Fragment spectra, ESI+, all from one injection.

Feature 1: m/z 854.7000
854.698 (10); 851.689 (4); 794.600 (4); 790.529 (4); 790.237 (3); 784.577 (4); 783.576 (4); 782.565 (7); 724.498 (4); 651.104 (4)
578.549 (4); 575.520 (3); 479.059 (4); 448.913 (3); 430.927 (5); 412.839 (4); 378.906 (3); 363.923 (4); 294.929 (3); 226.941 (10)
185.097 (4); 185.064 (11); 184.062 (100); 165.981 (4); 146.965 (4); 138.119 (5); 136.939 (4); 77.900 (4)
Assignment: Tentative composition C50H97NO7P+. This scan alone may not settle the call. Eluted at 795 s.

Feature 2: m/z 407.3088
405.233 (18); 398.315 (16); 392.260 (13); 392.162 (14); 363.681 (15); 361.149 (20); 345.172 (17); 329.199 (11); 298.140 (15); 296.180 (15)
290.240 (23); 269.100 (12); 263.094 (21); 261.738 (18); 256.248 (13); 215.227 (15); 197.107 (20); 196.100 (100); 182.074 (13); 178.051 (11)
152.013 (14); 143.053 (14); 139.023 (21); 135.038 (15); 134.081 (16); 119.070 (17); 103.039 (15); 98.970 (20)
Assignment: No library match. No confident formula. Fragments with one fitting formula: 134.081 C5H12NO3+, 119.070 C5H11O3+, 103.039 C4H7O3+. Eluted at 548 s.

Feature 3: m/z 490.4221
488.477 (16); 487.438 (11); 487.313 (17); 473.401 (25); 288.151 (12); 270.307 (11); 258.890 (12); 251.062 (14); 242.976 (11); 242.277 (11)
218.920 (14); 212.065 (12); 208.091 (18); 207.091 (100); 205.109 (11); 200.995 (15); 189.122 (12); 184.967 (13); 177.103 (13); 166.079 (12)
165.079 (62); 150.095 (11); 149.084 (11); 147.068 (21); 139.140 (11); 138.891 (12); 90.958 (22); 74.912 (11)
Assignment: Tentative composition C31H56NO3+. This scan alone may not settle the call. Much of the strong signal is not assigned to this ion. Eluted at 728 s.

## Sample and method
Organism or sample type: Homo sapiens
Mass spectrometer: maXis
Preparation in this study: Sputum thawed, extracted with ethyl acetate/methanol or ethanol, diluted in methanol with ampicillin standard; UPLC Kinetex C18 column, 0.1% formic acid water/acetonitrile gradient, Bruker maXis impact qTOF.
Material: sputum
Method: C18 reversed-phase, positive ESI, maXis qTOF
Data set: Cross Sectional CF Sputum Samples
Tags: cystic fibrosis, sputum
